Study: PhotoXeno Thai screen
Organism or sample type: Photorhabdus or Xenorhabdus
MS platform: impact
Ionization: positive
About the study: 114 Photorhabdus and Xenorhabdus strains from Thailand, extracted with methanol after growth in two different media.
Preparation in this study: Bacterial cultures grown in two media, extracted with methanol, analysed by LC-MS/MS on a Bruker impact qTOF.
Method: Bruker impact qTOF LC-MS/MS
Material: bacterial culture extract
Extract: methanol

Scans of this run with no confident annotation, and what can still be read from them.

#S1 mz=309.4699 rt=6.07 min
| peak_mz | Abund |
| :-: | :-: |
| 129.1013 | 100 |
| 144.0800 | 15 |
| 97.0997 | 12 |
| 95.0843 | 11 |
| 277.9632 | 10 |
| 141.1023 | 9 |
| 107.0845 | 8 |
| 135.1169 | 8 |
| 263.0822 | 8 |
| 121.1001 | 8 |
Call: Fragments with one fitting formula: 97.0997 C7H13+. No confident formula. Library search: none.

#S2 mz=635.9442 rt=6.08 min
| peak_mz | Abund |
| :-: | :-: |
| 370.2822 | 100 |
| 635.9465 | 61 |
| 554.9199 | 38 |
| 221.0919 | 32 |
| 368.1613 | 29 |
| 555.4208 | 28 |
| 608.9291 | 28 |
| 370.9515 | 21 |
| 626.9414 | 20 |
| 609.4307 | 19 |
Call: Mass differences fit HCN to 608.9291. No confident formula. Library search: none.

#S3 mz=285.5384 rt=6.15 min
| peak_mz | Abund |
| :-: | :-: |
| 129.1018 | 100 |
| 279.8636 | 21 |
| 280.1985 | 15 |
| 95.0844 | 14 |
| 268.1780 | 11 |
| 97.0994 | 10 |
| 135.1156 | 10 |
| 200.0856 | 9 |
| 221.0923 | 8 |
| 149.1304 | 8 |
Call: No confident formula. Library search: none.

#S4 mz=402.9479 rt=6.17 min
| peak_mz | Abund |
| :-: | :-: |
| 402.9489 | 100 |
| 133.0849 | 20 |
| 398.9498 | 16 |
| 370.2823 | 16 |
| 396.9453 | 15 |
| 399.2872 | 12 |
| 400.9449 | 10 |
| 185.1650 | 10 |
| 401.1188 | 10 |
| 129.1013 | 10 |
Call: No confident formula. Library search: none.

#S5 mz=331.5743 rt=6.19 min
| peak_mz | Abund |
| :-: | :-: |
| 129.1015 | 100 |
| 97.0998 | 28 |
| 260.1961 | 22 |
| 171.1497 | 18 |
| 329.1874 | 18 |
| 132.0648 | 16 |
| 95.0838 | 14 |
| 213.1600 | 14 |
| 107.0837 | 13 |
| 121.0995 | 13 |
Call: Fragments with one fitting formula: 97.0998 C7H13+. No confident formula. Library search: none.

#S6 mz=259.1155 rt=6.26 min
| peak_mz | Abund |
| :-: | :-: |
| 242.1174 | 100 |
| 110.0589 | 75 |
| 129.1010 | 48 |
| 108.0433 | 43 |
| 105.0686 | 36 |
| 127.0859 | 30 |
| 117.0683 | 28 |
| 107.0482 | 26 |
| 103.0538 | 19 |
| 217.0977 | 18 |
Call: No confident formula. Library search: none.

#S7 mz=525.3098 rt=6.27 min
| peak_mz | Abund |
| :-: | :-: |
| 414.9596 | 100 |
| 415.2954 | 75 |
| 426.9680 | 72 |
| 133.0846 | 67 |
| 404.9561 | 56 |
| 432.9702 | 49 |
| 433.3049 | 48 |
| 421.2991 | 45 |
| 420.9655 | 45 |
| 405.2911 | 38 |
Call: No confident formula. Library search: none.

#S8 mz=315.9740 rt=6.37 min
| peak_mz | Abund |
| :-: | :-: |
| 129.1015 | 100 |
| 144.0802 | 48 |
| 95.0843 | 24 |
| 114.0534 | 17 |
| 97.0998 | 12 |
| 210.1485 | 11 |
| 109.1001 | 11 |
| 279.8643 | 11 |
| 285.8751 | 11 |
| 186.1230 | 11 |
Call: Fragments with one fitting formula: 97.0998 C7H13+. No confident formula. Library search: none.
